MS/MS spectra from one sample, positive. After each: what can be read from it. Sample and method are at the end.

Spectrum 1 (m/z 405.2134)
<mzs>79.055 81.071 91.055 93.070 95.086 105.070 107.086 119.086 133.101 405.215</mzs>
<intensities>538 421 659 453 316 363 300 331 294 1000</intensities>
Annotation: Candidate ion formulas, none certain: C20H29N4O5+ (score 0.43, explains 96%). Small ions: 119.086 C9H11+, 107.086 C8H11+, 105.070 C8H9+, 95.086 C7H11+, 93.070 C7H9+, 91.055 C7H7+, 81.071 C6H9+, 79.055 C6H7+. RT = 10.1 min

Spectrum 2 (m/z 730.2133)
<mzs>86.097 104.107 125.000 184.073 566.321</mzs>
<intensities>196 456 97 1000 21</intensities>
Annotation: Small ions: 104.107 C5H14NO+, 86.097 C5H12N+. RT = 10.2 min

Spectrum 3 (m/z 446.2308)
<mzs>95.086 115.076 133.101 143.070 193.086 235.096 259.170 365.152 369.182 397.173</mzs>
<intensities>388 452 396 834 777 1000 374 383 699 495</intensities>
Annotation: Small ions: 143.070 C7H11O3+, 115.076 C6H11O2+, 95.086 C7H11+. RT = 10.2 min

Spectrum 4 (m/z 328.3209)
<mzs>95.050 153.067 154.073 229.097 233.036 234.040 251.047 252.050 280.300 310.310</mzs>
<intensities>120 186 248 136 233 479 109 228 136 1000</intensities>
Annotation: C20H42NO2+; most likely C20H41NO2 as [M+H]+. No structure assigned. RT = 10.2 min

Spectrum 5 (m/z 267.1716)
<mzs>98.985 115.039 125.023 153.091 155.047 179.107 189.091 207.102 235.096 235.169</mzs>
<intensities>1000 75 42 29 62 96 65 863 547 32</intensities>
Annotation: [M+H]+ of C12H27O4P; best candidate, uncertain: Tributyl phosphate, CCCCOP(=O)(OCCCC)OCCCC. Some main peaks are unassigned, so the spectrum may be mixed. RT = 10.2 min

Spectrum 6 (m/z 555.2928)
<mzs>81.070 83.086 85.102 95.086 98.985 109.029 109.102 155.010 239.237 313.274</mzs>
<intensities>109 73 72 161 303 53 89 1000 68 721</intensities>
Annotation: Probably LPI 16:0, C25H49O12P, as [M+H-H2O]+. Estimated probability 0.82. RT = 10.2 min.
Fragment ions: 239.237 = C16H31O+; 155.010 = C3H8O5P+; 109.102 = C8H13+; 109.029 = C6H5O2+; 98.985 = H4O4P+; 95.086 = C7H11+; 85.102 = C6H13+; 83.086 = C6H11+; 81.070 = C6H9+

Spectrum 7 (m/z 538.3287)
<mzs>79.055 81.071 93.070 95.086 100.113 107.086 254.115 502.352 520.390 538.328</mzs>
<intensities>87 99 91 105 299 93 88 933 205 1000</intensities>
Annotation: Precursor loses HCl to 502.352. Small ions: 107.086 C8H11+, 100.113 C6H14N+, 95.086 C7H11+, 93.070 C7H9+, 81.071 C6H9+. RT = 10.2 min

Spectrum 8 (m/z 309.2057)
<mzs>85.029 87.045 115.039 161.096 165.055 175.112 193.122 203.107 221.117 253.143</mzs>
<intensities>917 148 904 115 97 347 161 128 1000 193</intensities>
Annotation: C18H29O4+; most likely C18H28O4 as [M+H]+. No structure assigned. Estimated probability 0.84. RT = 10.3 min.
Fragment ions: 221.117 = C13H17O3+; 193.122 = C12H17O2+; 175.112 = C12H15O+; 165.055 = C9H9O3+; 161.096 = C11H13O+; 115.039 = C5H7O3+; 87.045 = C4H7O2+; 85.029 = C4H5O2+

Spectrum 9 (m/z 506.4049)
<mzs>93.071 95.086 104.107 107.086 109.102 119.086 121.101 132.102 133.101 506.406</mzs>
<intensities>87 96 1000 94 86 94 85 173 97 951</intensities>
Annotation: Candidate ion formulas, none certain: C27H56NO7+ (score 0.69, explains 87%). Under C27H56NO7+: fragments: 121.101 C9H13+, 119.086 C9H11+, 109.102 C8H13+, 107.086 C8H11+, 95.086 C7H11+, 93.071 C7H9+. RT = 10.3 min

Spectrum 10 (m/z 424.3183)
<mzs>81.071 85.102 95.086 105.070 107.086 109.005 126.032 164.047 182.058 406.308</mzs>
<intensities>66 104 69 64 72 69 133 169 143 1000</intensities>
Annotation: C21H47NO5P+; most likely C21H46NO5P as [M+H]+. No structure assigned. Estimated probability 0.77. RT = 10.3 min.
Fragment ions: 406.308 = C21H45NO4P+; 182.058 = C5H13NO4P+; 164.047 = C5H11NO3P+; 126.032 = C2H9NO3P+; 109.005 = C2H6O3P+; 107.086 = C8H11+; 105.070 = C8H9+; 95.086 = C7H11+; 85.102 = C6H13+; 81.071 = C6H9+
Possible structures for C21H46NO5P [M+H]+ (probability): CCCCCCCCCCCCCCCCOCC(O)COP(=O)(O)CCN (in silico), p=17%; other, p=83%

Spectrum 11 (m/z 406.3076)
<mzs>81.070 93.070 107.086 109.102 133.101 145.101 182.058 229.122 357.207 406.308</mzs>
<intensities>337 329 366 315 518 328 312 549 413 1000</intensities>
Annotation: Ion formula probably C21H45NO4P+. Another ion of the same compound would help confirm this. Estimated probability 0.72. RT = 10.3 min.
Fragment ions: 406.308 = precursor; 182.058 = C5H13NO4P+; 109.102 = C8H13+; 107.086 = C8H11+; 93.070 = C7H9+; 81.070 = C6H9+

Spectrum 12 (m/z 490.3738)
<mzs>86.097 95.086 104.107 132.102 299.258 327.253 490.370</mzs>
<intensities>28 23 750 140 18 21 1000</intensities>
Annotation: Candidate ion formulas, none certain: C26H52NO7+ (score 0.89, explains 95%). Small ions: 132.102 C6H14NO2+, 104.107 C5H14NO+. RT = 10.3 min

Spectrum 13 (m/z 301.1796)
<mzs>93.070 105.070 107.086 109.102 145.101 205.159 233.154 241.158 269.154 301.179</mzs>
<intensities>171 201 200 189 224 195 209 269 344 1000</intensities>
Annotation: The ion is C19H25O3+. A better scan would help confirm this. Estimated probability 0.98. RT = 10.3 min.
Fragment ions: 301.179 = precursor; 269.154 = C18H21O2+; 233.154 = C15H21O2+; 205.159 = C14H21O+; 109.102 = C8H13+; 107.086 = C8H11+; 105.070 = C8H9+; 93.070 = C7H9+

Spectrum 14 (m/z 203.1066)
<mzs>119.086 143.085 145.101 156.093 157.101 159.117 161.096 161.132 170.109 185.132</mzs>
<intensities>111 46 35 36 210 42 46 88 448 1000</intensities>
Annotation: The ion is C13H15O2+. RT = 10.4 min

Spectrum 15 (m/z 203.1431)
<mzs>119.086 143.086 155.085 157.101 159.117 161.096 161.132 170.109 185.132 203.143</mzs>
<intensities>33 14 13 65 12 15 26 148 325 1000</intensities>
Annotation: C14H19O+; most likely C14H18O as [M+H]+. No structure assigned. Estimated probability 0.72. RT = 10.4 min.
Fragment ions: 203.143 = precursor; 185.132 = C14H17+; 170.109 = C13H14+•; 161.132 = C12H17+; 161.096 = C11H13O+; 157.101 = C12H13+; 143.086 = C11H11+; 119.086 = C9H11+

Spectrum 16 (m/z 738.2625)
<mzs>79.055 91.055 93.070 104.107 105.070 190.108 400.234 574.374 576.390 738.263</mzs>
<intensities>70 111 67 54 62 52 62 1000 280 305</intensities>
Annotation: Small ions: 105.070 C8H9+, 104.107 C5H14NO+, 93.070 C7H9+, 91.055 C7H7+, 79.055 C6H7+. RT = 10.4 min

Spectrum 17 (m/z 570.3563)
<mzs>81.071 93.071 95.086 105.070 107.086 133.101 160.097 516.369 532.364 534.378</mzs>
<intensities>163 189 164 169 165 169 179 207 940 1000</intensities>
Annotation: Small ions: 160.097 C7H14NO3+, 107.086 C8H11+, 105.070 C8H9+, 95.086 C7H11+, 93.071 C7H9+. RT = 10.4 min

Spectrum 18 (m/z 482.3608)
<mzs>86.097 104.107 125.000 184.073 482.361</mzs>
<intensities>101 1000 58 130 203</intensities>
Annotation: Probably LPC O-16:0, C24H52NO6P, as [M+H]+. Estimated probability 0.84. RT = 10.4 min.
Fragment ions: 482.361 = precursor; 184.073 = C5H15NO4P+; 125.000 = C2H6O4P+; 104.107 = C5H14NO+; 86.097 = C5H12N+

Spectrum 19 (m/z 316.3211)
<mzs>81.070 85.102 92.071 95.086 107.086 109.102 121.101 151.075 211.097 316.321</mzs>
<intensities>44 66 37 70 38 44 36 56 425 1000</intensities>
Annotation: Ion formula probably C19H42NO2+. The call may need more than this one scan. RT = 10.4 min

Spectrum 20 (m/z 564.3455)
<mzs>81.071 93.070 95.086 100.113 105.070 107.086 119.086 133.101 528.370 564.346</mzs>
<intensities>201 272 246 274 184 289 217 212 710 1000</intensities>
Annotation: Precursor loses HCl to 528.370. Small ions: 119.086 C9H11+, 107.086 C8H11+, 105.070 C8H9+, 100.113 C6H14N+, 95.086 C7H11+, 93.070 C7H9+. RT = 10.4 min

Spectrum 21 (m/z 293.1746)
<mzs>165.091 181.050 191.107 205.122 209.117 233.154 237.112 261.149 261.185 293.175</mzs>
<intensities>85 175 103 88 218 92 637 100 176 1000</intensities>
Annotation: C17H25O4+; most likely C17H24O4 as [M+H]+. No structure assigned. A better scan would help confirm this. Estimated probability 0.89. RT = 10.4 min.
Fragment ions: 293.175 = precursor; 261.149 = C16H21O3+; 237.112 = C13H17O4+; 233.154 = C15H21O2+; 209.117 = C12H17O3+; 205.122 = C13H17O2+; 191.107 = C12H15O2+; 181.050 = C9H9O4+; 165.091 = C10H13O2+
Possible structures for C17H24O4 [M+H]+ (probability): COC(=O)CCCC(=O)c1cc(C(C)C)c(OC)cc1C, p=9%; methyl 5-(4-ethoxy-2,3,6-trimethylphenyl)-5-oxopentanoate, CCOc1cc(C)c(C(=O)CCCC(=O)OC)c(C)c1C, p=5%; other, p=86%

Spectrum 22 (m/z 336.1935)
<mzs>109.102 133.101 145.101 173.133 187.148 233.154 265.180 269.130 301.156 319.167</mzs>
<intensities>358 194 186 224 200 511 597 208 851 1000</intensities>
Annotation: Reads as calcium adduct ion (CaC13H32N2O5+). Estimated probability 0.55. RT = 10.4 min

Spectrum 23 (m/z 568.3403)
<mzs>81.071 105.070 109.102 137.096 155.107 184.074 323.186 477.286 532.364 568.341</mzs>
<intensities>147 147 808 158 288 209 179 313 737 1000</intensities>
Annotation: Precursor loses HCl to 532.364. Small ions: 155.107 C9H15O2+, 137.096 C9H13O+, 109.102 C8H13+, 105.070 C8H9+, 81.071 C6H9+. RT = 10.4 min

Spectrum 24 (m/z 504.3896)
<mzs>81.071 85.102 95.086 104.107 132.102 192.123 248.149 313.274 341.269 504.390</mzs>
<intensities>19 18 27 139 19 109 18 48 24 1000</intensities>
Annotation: Small ions: 132.102 C6H14NO2+, 104.107 C5H14NO+, 95.086 C7H11+, 85.102 C6H13+, 81.071 C6H9+. RT = 10.4 min

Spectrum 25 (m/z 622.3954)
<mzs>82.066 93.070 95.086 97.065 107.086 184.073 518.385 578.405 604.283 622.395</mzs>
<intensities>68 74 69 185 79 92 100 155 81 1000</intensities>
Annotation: Candidate ion formulas, none certain: C34H56NO9+ (score 0.70, explains 90%). Under C34H56NO9+: main product ions: 578.405 C33H56NO7+, 518.385 C31H52NO5+, 107.086 C8H11+, 97.065 C6H9O+, 95.086 C7H11+, 93.070 C7H9+. RT = 10.5 min

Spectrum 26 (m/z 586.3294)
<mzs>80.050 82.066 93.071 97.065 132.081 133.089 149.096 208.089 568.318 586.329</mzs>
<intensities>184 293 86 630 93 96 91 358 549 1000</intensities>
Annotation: Candidate ion formulas, none certain: C35H44N3O5+ (score 0.08, explains 89%). Small ions: 132.081 C9H10N+, 97.065 C6H9O+, 93.071 C7H9+, 82.066 C5H8N+, 80.050 C5H6N+. RT = 10.5 min

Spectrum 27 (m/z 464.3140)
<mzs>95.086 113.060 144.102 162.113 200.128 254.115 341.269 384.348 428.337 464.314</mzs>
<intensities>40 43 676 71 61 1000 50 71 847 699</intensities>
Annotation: Ion formula probably C23H47NO6P+. The call may need more than this one scan. Estimated probability 0.51. RT = 10.5 min.
Fragment ions: 464.314 = precursor; 384.348 = C23H46NO3+; 254.115 = C9H21NO5P+; 200.128 = C10H18NO3+; 162.113 = C7H16NO3+; 144.102 = C7H14NO2+; 113.060 = C6H9O2+

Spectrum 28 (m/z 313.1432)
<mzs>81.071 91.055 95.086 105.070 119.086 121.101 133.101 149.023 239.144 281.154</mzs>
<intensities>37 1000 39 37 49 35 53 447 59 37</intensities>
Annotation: [M+H]+ of C19H20O4; probably Benzyl butyl phthalate, CCCCOC(=O)c1ccccc1C(=O)OCc1ccccc1 or a near isomer. Likely class: Benzene and substituted derivatives. Estimated probability 0.88. RT = 10.5 min.
Fragment ions: 239.144 = C17H19O+; 149.023 = C8H5O3+; 119.086 = C9H11+; 91.055 = C7H7+
Possible structures for C19H20O4 [M+H]+ (probability): Benzyl butyl phthalate, CCCCOC(=O)c1ccccc1C(=O)OCc1ccccc1, p=88%; other, p=12%

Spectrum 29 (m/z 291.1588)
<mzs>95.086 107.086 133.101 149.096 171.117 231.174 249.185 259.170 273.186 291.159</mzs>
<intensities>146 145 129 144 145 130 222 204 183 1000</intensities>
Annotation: C17H23O4+; most likely C17H22O4 as [M+H]+. No structure assigned. A better scan would help confirm this. Estimated probability 0.80. RT = 10.5 min.
Fragment ions: 291.159 = precursor; 171.117 = C13H15+; 149.096 = C10H13O+; 107.086 = C8H11+; 95.086 = C7H11+

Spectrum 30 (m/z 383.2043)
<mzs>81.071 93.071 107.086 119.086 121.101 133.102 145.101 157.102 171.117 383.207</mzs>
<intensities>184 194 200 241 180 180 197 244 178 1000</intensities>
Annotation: [M+Na]+ of C18H32O7; a weak lead is Tributyl citrate, CCCCOC(=O)CC(O)(CC(=O)OCCCC)C(=O)OCCCC or something close to it. Another ion of the same compound would help confirm this. Estimated probability 0.63. RT = 10.5 min.
Fragment ions: 383.207 = precursor; 171.117 = C13H15+; 157.102 = C12H13+; 121.101 = C9H13+; 119.086 = C9H11+; 107.086 = C8H11+; 93.071 = C7H9+; 81.071 = C6H9+

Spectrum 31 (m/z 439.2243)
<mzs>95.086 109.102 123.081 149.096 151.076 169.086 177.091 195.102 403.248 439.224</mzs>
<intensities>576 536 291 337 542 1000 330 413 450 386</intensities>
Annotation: Precursor loses HCl to 403.248. Small ions: 149.096 C10H13O+, 123.081 C8H11O+, 109.102 C8H13+, 95.086 C7H11+. RT = 10.5 min

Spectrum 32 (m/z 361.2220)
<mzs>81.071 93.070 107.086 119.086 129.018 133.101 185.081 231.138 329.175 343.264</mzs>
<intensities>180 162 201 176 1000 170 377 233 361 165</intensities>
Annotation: Ion formula probably C18H33O7+. Estimated probability 0.55. RT = 10.5 min.
Fragment ions: 231.138 = C15H19O2+; 185.081 = C9H13O4+; 129.018 = C5H5O4+; 119.086 = C9H11+; 107.086 = C8H11+; 93.070 = C7H9+; 81.071 = C6H9+

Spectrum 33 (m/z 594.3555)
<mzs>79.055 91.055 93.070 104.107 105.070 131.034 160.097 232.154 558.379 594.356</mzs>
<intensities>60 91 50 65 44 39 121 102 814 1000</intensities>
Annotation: Ion formula probably C34H53KNO5+. Another ion of the same compound would help confirm this. RT = 10.5 min

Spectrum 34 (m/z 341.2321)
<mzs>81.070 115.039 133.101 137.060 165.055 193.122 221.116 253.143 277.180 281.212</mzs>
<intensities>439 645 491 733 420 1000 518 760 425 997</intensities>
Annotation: C19H33O5+; most likely C19H32O5 as [M+H]+. No structure assigned. Estimated probability 0.78. RT = 10.6 min.
Fragment ions: 281.212 = C17H29O3+; 277.180 = C17H25O3+; 193.122 = C12H17O2+; 165.055 = C9H9O3+; 137.060 = C8H9O2+; 115.039 = C5H7O3+; 81.070 = C6H9+

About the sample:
Source given for the study: environmental samples
MS platform: Q Exactive
Preparation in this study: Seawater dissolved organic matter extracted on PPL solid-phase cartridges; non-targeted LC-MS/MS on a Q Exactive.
Run details: material: seawater dissolved organic matter, PPL extract; extract: PPL solid-phase extraction; setting: California Current Ecosystem, summer 2019
Title: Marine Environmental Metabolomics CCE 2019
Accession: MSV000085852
